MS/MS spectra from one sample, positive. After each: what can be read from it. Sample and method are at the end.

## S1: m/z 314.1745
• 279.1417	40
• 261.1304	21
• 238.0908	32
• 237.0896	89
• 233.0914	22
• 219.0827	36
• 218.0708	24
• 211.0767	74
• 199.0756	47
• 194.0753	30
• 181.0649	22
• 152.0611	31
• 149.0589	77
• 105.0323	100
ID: The ion is C19H24NO3+. Retention time: 348 s.

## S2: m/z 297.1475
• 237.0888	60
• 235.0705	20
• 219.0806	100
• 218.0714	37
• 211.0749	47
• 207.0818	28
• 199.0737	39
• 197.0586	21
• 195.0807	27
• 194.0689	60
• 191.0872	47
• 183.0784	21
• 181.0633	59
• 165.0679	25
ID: Ion C19H21O3+, likely [M+H]+ of C19H20O3; structure open. Retention time: 350 s.

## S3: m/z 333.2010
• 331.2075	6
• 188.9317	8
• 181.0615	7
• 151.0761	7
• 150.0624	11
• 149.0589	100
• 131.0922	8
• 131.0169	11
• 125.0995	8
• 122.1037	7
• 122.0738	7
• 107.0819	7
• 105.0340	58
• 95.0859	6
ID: Small ions: 95.0859 C7H11+. No confident formula. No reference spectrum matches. Retention time: 350 s.

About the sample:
Organism: Homo sapiens
Mass spectrometer: maXis
Study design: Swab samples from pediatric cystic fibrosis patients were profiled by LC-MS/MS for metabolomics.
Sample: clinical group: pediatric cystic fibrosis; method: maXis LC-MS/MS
Study: Pediatric CF samples
Repository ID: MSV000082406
